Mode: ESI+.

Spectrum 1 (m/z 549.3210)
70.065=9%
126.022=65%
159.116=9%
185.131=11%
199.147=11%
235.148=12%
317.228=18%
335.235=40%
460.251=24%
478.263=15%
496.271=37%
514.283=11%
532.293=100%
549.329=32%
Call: Tentative composition C26H49N2O8S+. Estimated probability 0.51. Retention time: 4.5 min.
Peak formulas, by exact mass: 70.065: C4H8N+; 126.022: C2H8NO3S+; 159.116: C12H15+; 185.131: C14H17+; 199.147: C15H19+; 235.148: C18H19+; 335.235: C16H35N2O3S+; 460.251: C26H38NO4S+ (loss of H11NO4); 496.271: C26H42NO6S+ (loss of 2 H2O + NH3); 514.283: C26H44NO7S+ (loss of H2O + NH3); 532.293: C26H46NO8S+ (loss of NH3)
Candidates for C26H45NO8S [M+NH4]+, with the chance of each: CC(CCC(=O)NCCS(=O)(=O)O)C1CCC2(O)C3C(O)CC4CC(O)CC(O)C4(C)C3CCC12C (0.05); CC(CCC(=O)NCCS(=O)(=O)O)C1CCC2C3C(O)CC4C(O)C(O)CCC4(C)C3CC(O)C12C (0.05); not listed (0.90)

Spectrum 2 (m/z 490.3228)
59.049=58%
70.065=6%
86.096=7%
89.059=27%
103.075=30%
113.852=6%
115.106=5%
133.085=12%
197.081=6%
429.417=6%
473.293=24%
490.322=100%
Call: [M+NH4]+ of C21H44O11, probably COCCOCCOCCOCCOCCOCCOCCOCCOCCOCCO. Class: Organooxygen compounds. Estimated probability 0.71. Retention time: 4.5 min.
Peak formulas, by exact mass: 59.049: C3H7O+; 89.059: C4H9O2+; 103.075: C5H11O2+ from *CCOCCOC; 133.085: C6H13O3+; 197.081: C10H13O4+; 473.293: C21H45O11+ (loss of NH3); 490.322: precursor
Candidates for C21H44O11 [M+NH4]+, with the chance of each: COCCOCCOCCOCCOCCOCCOCCOCCOCCOCCO (0.71); not listed (0.29)

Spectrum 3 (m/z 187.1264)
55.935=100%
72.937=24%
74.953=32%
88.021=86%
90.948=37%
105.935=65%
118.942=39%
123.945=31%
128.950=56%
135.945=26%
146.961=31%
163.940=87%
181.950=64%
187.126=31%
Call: Tentative composition C9H19N2S+. This spectrum alone may not be enough to confirm it. Some main peaks are unassigned, so the spectrum may be mixed. Retention time: 4.5 min.

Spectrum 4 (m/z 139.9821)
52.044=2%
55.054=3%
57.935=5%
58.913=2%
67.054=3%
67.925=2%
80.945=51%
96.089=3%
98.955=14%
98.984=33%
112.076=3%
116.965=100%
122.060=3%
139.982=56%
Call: Reads as inorganic or metal-containing ion. Estimated probability 0.80. Retention time: 4.5 min.

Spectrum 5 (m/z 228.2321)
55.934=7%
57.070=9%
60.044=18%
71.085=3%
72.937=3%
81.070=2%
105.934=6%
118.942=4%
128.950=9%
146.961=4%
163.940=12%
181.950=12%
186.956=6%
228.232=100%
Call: Tentatively N-dodecylacetamide, CCCCCCCCCCCCNC(C)=O or a related isomer (C14H29NO, [M+H]+). Retention time: 4.5 min.

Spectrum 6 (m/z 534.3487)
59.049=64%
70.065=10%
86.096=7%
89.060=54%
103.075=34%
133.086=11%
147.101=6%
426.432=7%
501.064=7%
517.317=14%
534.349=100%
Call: [M+NH4]+ of C23H48O12; best candidate, uncertain: COCCOCCOCCOCCOCCOCCOCCOCCOCCOCCOCCO. Estimated probability 0.70. Retention time: 4.5 min.
Peak formulas, by exact mass: 59.049: C3H7O+; 89.060: C4H9O2+; 103.075: C5H11O2+; 133.086: C6H13O3+; 147.101: C7H15O3+; 534.349: precursor
Candidates for C23H48O12 [M+NH4]+, with the chance of each: COCCOCCOCCOCCOCCOCCOCCOCCOCCOCCOCCO (0.70); not listed (0.30)

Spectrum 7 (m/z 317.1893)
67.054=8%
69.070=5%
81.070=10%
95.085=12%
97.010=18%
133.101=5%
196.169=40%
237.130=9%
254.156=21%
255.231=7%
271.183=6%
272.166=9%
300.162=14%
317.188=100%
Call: Tentative composition C15H29N2O3S+. Estimated probability 0.88. Retention time: 4.6 min.
Peak formulas, by exact mass: 67.054: C5H7+; 69.070: C5H9+; 81.070: C6H9+; 95.085: C7H11+; 97.010: C5H5S+; 133.101: C10H13+; 196.169: C12H22NO+; 237.130: C14H21OS+ (loss of CH8N2O2); 254.156: C14H24NOS+ (loss of CH5NO2); 271.183: C14H27N2OS+ (loss of CH2O2); 300.162: C15H26NO3S+ (loss of NH3); 317.188: precursor

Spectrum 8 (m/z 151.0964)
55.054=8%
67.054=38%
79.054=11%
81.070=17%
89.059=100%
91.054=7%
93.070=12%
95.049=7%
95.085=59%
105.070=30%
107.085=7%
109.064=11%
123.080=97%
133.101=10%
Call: [M+H]+ of C6H14O4, probably Triethylene glycol, OCCOCCOCCO. Retention time: 4.6 min.

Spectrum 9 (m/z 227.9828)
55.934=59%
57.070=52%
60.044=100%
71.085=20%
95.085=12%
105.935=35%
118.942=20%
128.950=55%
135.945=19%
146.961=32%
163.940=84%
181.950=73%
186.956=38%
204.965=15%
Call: Reads as inorganic or metal-containing ion. Estimated probability 0.80. Retention time: 4.6 min.

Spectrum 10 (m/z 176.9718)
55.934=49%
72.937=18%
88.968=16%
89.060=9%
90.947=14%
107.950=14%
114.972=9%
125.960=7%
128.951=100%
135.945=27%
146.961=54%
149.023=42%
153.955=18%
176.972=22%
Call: Reads as inorganic or metal-containing ion. Estimated probability 0.80. Retention time: 4.7 min.

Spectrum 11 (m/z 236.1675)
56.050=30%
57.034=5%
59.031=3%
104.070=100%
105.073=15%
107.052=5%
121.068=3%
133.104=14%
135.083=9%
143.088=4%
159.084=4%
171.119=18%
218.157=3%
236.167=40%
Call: Ranked ion formulas (unconfirmed): C11H26NO2S+, score 0.89. The first would be C11H25NO2S as [M+H]+. If C11H26NO2S+: main product ions: 171.119 C10H19S+, 135.083 C6H15OS+, 133.104 C7H17S+, 107.052 C4H11OS+, 104.070 C4H10NO2+, 57.034 C3H5O+, 56.050 C3H6N+. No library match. Retention time: 4.7 min.

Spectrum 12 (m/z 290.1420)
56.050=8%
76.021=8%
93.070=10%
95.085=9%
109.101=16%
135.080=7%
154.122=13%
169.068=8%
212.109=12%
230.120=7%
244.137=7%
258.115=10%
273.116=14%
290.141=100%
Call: Ion C13H24NO4S+, likely [M+H]+ of C13H23NO4S; structure open. Estimated probability 0.84. Retention time: 4.7 min.
Peak formulas, by exact mass: 56.050: C3H6N+; 76.021: C2H6NS+; 93.070: C7H9+; 95.085: C7H11+; 109.101: C8H13+; 135.080: C9H11O+; 154.122: C9H16NO+; 169.068: C9H13OS+; 212.109: C11H18NOS+ (loss of C2H6O3); 230.120: C11H20NO2S+ (loss of C2H4O2); 244.137: C12H22NO2S+ (loss of CH2O2); 258.115: C12H20NO3S+ (loss of CH4O); 290.141: precursor
Candidates for C13H23NO4S [M+H]+, with the chance of each: COC(=O)CCCCCCCC1NC(C(=O)O)CS1 (in silico) (0.20); not listed (0.80)

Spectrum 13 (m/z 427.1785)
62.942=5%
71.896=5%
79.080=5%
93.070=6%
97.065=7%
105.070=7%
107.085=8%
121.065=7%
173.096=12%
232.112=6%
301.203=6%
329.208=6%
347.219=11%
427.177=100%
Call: Tentative composition C21H31O7S+. Estimated probability 0.63. Retention time: 4.7 min.
Peak formulas, by exact mass: 93.070: C7H9+; 97.065: C6H9O+; 105.070: C8H9+; 107.085: C8H11+; 121.065: C8H9O+; 173.096: C12H13O+; 427.177: precursor
Candidates for C21H30O7S [M+H]+, with the chance of each: CC12CCC(=O)C=C1CCC1C2C(O)CC2(C)C(C(=O)COS(=O)(=O)O)CCC12 (0.29); not listed (0.71)

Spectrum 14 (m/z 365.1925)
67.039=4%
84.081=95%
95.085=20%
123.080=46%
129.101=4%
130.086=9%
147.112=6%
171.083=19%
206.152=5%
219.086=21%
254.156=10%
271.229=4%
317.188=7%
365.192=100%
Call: Ion C16H33N2O3S2+, likely [M+H]+ of C16H32N2O3S2; structure open. Class: Carboxylic acids and derivatives. Estimated probability 0.76. Retention time: 4.8 min.
Peak formulas, by exact mass: 84.081: C5H10N+; 95.085: C7H11+; 123.080: C8H11O+; 129.101: C6H13N2O+; 130.086: C6H12NO2+; 147.112: C6H15N2O2+; 171.083: C9H15OS+; 206.152: C13H20NO+; 219.086: C10H19OS2+; 254.156: C14H24NOS+; 317.188: C15H29N2O3S+ (loss of CH4S); 365.192: precursor
Candidates for C16H32N2O3S2 [M+H]+, with the chance of each: CSCCC(CCCCC(=O)NCCCCC(N)C(=O)O)SC (in silico) (0.18); not listed (0.82)

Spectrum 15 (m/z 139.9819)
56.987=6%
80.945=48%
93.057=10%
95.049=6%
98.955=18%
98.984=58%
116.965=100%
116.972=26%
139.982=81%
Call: Reads as inorganic or metal-containing ion. Estimated probability 0.80. Retention time: 4.9 min.

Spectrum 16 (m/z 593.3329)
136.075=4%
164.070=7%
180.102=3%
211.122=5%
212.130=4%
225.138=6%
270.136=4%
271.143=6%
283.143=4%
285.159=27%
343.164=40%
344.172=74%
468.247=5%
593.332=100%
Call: Ion C33H45N4O6+, likely [M+H]+ of C33H44N4O6; structure open. Class: Tetrapyrroles and derivatives. Estimated probability 0.74. Retention time: 4.9 min.
Peak formulas, by exact mass: 136.075: C8H10NO+; 164.070: C9H10NO2+; 180.102: C10H14NO2+; 211.122: C14H15N2+; 225.138: C15H17N2+; 271.143: C16H19N2O2+; 283.143: C17H19N2O2+; 285.159: C17H21N2O2+; 343.164: C19H23N2O4+; 344.172: C19H24N2O4+•; 468.247: C26H34N3O5+; 593.332: precursor
Candidates for C33H44N4O6 [M+H]+, with the chance of each: CCC1=C(C)C(CC2=NC(=Cc3[nH]c(CC4NC(=O)C(C)C4CC)c(C)c3CCC(=O)O)C(CCC(=O)O)=C2C)NC1=O (in silico) (0.17); not listed (0.83)

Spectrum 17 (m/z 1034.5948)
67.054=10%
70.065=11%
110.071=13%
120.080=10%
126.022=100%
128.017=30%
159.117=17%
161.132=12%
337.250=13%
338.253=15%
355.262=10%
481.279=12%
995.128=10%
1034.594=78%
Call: Ion C46H92N5O16S2+, likely [2M+NH4]+ of C23H44N2O8S; structure open. Class: Fatty Acyls. Another ion of the same compound would help confirm this. Estimated probability 0.84. Retention time: 4.9 min.
Peak formulas, by exact mass: 67.054: C5H7+; 70.065: C4H8N+; 110.071: C5H8N3+; 120.080: C8H10N+; 126.022: C2H8NO3S+; 159.117: C12H15+; 161.132: C12H17+; 355.262: C24H35O2+; 1034.594: precursor

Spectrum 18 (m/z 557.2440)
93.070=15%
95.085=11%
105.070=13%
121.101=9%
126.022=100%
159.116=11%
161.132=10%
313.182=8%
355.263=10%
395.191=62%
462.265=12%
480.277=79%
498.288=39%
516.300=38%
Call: Mass differences fit C6H10O5 to 395.191. By mass alone: 161.132 C12H17+, 159.116 C12H15+, 121.101 C9H13+, 105.070 C8H9+, 95.085 C7H11+, 93.070 C7H9+. No confident formula. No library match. Retention time: 4.9 min.

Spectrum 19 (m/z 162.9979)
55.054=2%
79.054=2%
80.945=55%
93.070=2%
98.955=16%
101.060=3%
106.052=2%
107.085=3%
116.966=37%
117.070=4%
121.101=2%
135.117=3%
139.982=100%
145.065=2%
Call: Reads as inorganic or metal-containing ion. Estimated probability 0.80. Retention time: 4.9 min.

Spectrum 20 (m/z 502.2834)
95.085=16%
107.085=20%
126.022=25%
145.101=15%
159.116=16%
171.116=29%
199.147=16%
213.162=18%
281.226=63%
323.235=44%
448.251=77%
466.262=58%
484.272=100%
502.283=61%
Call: [M+H]+ of C25H43NO7S; probably CC(CC(=O)NCCS(=O)(=O)O)C1CCC2C3C(O)CC4CC(O)CCC4(C)C3CC(O)C12C or a near isomer. Estimated probability 0.88. Retention time: 4.9 min.
Peak formulas, by exact mass: 95.085: C7H11+; 107.085: C8H11+; 126.022: C2H8NO3S+; 145.101: C11H13+; 159.116: C12H15+; 171.116: C13H15+; 199.147: C15H19+; 213.162: C16H21+; 323.235: C23H31O+; 448.251: C25H38NO4S+ (loss of 3 H2O); 466.262: C25H40NO5S+ (loss of 2 H2O); 484.272: C25H42NO6S+ (loss of H2O); 502.283: precursor
Candidates for C25H43NO7S [M+H]+, with the chance of each: CC(CC(=O)NCCS(=O)(=O)O)C1CCC2C3C(O)CC4CC(O)CCC4(C)C3CC(O)C12C (0.18); CC12CCC(O)CC1CC(O)C1C2CC(O)C2(C)C(CCCC(=O)NCCS(=O)(=O)O)CCC12 (0.05); not listed (0.77)

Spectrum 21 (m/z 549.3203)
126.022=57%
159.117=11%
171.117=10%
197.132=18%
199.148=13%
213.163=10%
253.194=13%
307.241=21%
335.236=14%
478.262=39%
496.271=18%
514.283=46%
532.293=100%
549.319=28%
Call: Tentatively CC(CC(O)C(=O)NCCS(=O)(=O)O)C1CCC2C3C(O)CC4CC(O)CCC4(C)C3CC(O)C12C or a related isomer (C26H45NO8S, [M+NH4]+). Estimated probability 0.51. Retention time: 5.0 min.
Peak formulas, by exact mass: 126.022: C2H8NO3S+; 159.117: C12H15+; 171.117: C13H15+; 197.132: C15H17+; 199.148: C15H19+; 213.163: C16H21+; 253.194: C19H25+; 478.262: C26H40NO5S+ (loss of H9NO3); 496.271: C26H42NO6S+ (loss of 2 H2O + NH3); 514.283: C26H44NO7S+ (loss of H2O + NH3); 532.293: C26H46NO8S+ (loss of NH3); 549.319: precursor
Candidates for C26H45NO8S [M+NH4]+, with the chance of each: CC(CC(O)C(=O)NCCS(=O)(=O)O)C1CCC2C3C(O)CC4CC(O)CCC4(C)C3CC(O)C12C (0.25); CC(CC(O)C(=O)NCCS(=O)(=O)O)C1CC(O)C2C3C(O)CC4CC(O)CCC4(C)C3CCC12C (0.07); not listed (0.68)

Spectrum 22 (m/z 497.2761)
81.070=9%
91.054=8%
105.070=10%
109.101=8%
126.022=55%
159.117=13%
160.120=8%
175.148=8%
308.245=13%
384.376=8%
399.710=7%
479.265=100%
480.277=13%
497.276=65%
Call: Tentative composition C26H42NO6S+. What was isolated is the M+1 isotope of that ion. Retention time: 5.0 min.

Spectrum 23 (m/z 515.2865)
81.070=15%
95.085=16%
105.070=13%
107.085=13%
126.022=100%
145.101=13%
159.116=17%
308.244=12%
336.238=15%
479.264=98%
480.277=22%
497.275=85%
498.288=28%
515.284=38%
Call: Composition C26H44NO7S+; not identified further. What was isolated is the M+1 isotope of that ion. Retention time: 5.0 min.

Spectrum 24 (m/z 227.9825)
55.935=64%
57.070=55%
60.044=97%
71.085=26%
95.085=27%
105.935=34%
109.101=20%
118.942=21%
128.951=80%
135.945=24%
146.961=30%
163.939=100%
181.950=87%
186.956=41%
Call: Reads as inorganic or metal-containing ion. Estimated probability 0.80. Retention time: 5.1 min.

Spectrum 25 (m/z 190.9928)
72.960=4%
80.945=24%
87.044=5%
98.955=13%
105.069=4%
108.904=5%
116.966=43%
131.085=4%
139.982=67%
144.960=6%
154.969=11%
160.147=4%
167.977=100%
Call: Reads as inorganic or metal-containing ion. Estimated probability 0.80. Retention time: 5.1 min.

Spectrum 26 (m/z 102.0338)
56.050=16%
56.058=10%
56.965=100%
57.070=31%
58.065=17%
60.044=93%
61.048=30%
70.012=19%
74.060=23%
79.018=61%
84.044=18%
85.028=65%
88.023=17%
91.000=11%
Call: Tentative composition C7H4N+. Another ion of the same compound would help confirm this. Some main peaks are unassigned, so the spectrum may be mixed. Retention time: 5.1 min.

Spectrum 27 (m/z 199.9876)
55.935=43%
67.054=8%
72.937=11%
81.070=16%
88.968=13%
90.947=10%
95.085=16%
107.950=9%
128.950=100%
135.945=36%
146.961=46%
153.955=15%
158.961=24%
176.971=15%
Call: Reads as inorganic or metal-containing ion. Estimated probability 0.80. Retention time: 5.1 min.

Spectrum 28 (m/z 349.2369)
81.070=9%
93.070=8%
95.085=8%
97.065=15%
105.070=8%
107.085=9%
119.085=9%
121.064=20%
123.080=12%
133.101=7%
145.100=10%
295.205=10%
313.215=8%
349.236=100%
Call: [M+H]+ of C21H32O4; best candidate, uncertain: 20beta-dihydrocorticosterone, CC12CCC(=O)C=C1CCC1C2C(O)CC2(C)C(C(O)CO)CCC12. Class: Steroids and steroid derivatives. Estimated probability 0.52. Retention time: 5.1 min.
Peak formulas, by exact mass: 81.070: C6H9+; 93.070: C7H9+; 95.085: C7H11+; 97.065: C6H9O+; 105.070: C8H9+; 107.085: C8H11+; 119.085: C9H11+; 121.064: C8H9O+; 123.080: C8H11O+; 133.101: C10H13+; 145.100: C11H13+; 295.205: C21H27O+ (loss of 3 H2O); 313.215: C21H29O2+ (loss of 2 H2O); 349.236: precursor
Candidates for C21H32O4 [M+H]+, with the chance of each: 20beta-dihydrocorticosterone, CC12CCC(=O)C=C1CCC1C2C(O)CC2(C)C(C(O)CO)CCC12 (0.52); CC12CCC3C(CCC4=CC(=O)CC(O)C43C)C1CCC2C(O)CO (0.05); not listed (0.43)

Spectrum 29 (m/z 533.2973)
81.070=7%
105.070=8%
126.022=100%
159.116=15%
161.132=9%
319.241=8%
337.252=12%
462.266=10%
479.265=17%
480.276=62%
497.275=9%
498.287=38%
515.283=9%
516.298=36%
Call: Tentative composition C26H46NO8S+. What was isolated is the M+1 isotope of that ion. Retention time: 5.1 min.

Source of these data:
Source: Mus musculus
Acquired on: Q Exactive
Project: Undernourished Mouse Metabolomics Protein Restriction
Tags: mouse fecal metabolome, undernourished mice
